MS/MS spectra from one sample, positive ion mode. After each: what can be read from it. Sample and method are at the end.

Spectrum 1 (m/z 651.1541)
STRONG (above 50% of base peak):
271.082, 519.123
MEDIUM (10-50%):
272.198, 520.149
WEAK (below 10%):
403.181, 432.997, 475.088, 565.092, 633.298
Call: Composition C29H31O17+; not identified further. A better scan would help confirm this. Eluted at 3691 s. Energy setting: 35.
Peak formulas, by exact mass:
271.082 = C12H15O7+

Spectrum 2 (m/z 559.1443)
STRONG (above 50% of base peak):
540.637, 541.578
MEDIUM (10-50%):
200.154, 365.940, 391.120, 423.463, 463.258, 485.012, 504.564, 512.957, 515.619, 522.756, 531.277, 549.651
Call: Ion formula probably C27H27O13+. Much of the strong signal is not assigned to this ion. Eluted at 3579 s. Energy setting: 35.

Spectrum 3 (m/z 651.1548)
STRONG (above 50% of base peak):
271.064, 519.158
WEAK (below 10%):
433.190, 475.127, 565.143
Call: Composition C29H31O17+; not identified further. A better scan would help confirm this. Eluted at 3554 s. Energy setting: 35.

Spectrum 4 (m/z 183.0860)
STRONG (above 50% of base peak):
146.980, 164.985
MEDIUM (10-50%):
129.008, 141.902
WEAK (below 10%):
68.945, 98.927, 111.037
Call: Ion formula probably C6H15O6+. A better scan would help confirm this. Much of the strong signal is not assigned to this ion. Eluted at 3598 s. Energy setting: 35.

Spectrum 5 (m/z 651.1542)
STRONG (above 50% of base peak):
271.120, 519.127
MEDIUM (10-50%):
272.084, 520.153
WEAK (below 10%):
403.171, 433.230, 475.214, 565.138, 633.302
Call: Composition C29H31O17+; not identified further. A better scan would help confirm this. Eluted at 3687 s. Energy setting: 35.

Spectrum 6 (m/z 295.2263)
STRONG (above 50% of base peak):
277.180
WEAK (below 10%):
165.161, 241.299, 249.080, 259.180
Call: Ion formula probably C18H31O3+. A better scan would help confirm this. Much of the strong signal is not assigned to this ion. The spectrum may be mixed. Eluted at 3694 s. Energy setting: 35.

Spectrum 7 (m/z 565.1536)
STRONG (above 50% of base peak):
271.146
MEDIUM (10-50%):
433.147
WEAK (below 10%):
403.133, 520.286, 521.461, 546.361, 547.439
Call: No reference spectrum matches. Candidate ion formulas, none certain: C30H31O7P2+ (60% of fragment height). Eluted at 3664 s. Energy setting: 35.

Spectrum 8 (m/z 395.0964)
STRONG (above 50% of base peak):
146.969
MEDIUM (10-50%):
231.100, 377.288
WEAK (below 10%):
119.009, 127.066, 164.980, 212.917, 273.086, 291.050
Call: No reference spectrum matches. Candidate ion formulas, none certain: C17H16N4NaO6+ (66% of fragment height). Eluted at 3565 s. Energy setting: 35.

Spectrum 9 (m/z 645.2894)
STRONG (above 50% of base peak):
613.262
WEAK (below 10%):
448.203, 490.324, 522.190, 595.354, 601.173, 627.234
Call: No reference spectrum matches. Candidate ion formulas, none certain: C36H42FN4O4S+ (73% of fragment height). Mass differences fit CH4O to 613.262. Eluted at 3630 s. Energy setting: 35.

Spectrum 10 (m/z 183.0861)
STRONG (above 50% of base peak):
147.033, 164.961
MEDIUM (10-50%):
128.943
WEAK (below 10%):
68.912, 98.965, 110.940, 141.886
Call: Ion formula probably C6H15O6+. Much of the strong signal is not assigned to this ion. Eluted at 3595 s. Energy setting: 35.

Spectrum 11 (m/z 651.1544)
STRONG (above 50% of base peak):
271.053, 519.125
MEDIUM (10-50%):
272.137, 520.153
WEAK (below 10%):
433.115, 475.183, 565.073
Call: Composition C29H31O17+; not identified further. A better scan would help confirm this. Eluted at 3651 s. Energy setting: 35.

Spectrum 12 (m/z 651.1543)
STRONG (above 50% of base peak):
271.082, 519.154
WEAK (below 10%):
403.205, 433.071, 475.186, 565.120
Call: Composition C29H31O17+; not identified further. A better scan would help confirm this. Eluted at 3697 s. Energy setting: 35.
Peak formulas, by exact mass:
271.082 = C12H15O7+
565.120 = C25H25O15+

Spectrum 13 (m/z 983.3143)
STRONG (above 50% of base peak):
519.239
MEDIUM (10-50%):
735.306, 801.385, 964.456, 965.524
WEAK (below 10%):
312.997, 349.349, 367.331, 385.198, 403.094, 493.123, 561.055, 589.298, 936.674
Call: Ion formula probably C46H56NaO22+. Eluted at 3557 s. Energy setting: 35.

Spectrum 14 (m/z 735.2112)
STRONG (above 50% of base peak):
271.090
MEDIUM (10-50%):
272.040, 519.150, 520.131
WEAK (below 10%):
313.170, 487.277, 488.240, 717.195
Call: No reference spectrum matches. Candidate ion formulas, none certain: C28H40N4O17P+ (88% of fragment height). Eluted at 3526 s. Energy setting: 35.

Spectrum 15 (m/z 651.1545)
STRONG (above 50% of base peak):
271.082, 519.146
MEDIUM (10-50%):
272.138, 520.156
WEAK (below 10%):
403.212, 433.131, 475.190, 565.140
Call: Composition C29H31O17+; not identified further. A better scan would help confirm this. Eluted at 3569 s. Energy setting: 35.
Peak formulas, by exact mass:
271.082 = C12H15O7+
520.156 = C25H28O12+•

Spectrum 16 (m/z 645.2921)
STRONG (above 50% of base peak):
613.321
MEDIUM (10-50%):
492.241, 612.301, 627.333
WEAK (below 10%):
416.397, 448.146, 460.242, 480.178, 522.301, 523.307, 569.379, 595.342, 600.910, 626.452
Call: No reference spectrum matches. Candidate ion formulas, none certain: C25H50N4O11PS+ (69% of fragment height). Eluted at 3698 s. Energy setting: 35.

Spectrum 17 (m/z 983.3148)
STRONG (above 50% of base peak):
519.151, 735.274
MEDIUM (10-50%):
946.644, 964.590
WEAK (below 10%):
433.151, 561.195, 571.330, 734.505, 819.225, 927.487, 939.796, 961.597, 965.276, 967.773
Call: Ion formula probably C46H56NaO22+. Eluted at 3555 s. Energy setting: 35.
Peak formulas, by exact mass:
433.151 = C22H25O9+
735.274 = C32H47O19+

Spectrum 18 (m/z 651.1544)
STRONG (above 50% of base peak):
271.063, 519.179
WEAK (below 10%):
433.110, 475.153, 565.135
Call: Composition C29H31O17+; not identified further. A better scan would help confirm this. Eluted at 3558 s. Energy setting: 35.

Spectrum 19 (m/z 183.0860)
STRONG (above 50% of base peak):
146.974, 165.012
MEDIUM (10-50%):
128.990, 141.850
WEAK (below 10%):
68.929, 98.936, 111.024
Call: Ion formula probably C6H15O6+. A better scan would help confirm this. Much of the strong signal is not assigned to this ion. Eluted at 3528 s. Energy setting: 35.

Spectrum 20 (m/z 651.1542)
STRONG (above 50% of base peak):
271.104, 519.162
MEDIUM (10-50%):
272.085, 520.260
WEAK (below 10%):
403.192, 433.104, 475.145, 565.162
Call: Composition C29H31O17+; not identified further. A better scan would help confirm this. Eluted at 3571 s. Energy setting: 35.

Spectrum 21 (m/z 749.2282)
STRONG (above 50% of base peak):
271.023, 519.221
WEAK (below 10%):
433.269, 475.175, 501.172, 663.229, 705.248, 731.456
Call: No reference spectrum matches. Candidate ion formulas, none certain: C27H47N2O18P2+ (79% of fragment height). The spectrum may be mixed. Eluted at 3622 s. Energy setting: 35.

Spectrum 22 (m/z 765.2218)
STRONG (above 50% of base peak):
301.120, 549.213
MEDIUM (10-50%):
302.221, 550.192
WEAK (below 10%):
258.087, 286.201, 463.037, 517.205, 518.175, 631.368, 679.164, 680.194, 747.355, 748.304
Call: Ion formula probably C33H42NaO19+. Eluted at 3547 s. Energy setting: 35.
Peak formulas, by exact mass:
301.120 = C19H18NaO2+
463.037 = C16H15O16+
550.192 = C23H34O15+•

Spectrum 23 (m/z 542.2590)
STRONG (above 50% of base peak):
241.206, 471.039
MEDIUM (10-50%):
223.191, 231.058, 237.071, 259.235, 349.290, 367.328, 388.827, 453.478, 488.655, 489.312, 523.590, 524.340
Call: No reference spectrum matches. No formula scored well. Eluted at 3687 s. Energy setting: 35.

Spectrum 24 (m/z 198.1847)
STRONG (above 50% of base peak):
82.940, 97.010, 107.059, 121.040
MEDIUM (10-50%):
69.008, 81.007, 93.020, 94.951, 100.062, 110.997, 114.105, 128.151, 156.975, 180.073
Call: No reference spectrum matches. No formula scored well. Eluted at 3668 s. Energy setting: 35.

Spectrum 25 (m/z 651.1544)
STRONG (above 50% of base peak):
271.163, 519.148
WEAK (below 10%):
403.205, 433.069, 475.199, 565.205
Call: Composition C29H31O17+; not identified further. A better scan would help confirm this. Much of the strong signal is not assigned to this ion. Eluted at 3556 s. Energy setting: 35.

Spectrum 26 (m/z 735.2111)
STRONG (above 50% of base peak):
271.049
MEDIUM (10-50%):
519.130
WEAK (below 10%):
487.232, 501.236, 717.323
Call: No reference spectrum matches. Candidate ion formulas, none certain: C33H44NaO13S2+ (90% of fragment height). Eluted at 3546 s. Energy setting: 35.

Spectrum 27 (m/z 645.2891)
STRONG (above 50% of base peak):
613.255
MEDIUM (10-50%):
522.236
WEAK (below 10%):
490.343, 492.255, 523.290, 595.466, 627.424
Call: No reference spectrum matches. Candidate ion formulas, none certain: C36H44F2KN2O4+ (73% of fragment height). Eluted at 3590 s. Energy setting: 35.

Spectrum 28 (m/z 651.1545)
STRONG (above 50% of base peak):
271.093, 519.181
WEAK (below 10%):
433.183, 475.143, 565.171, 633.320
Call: Composition C29H31O17+; not identified further. A better scan would help confirm this. Much of the strong signal is not assigned to this ion. Eluted at 3661 s. Energy setting: 35.

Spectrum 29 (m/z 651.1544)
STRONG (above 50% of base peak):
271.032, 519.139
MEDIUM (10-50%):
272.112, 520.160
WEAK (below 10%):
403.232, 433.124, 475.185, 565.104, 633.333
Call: Composition C29H31O17+; not identified further. A better scan would help confirm this. Eluted at 3655 s. Energy setting: 35.

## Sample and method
Listed for the study as a whole: Petroselinum crispum, blank sample
Mass spectrometer: LTQ-FT (Thermo Fisher Scientific)
Run details: treatment: cultivation shelf grown; cultivar: Paramount; tissue: shoot; organism: Petroselinum crispum
Dataset: LC-MS analysis of parsley
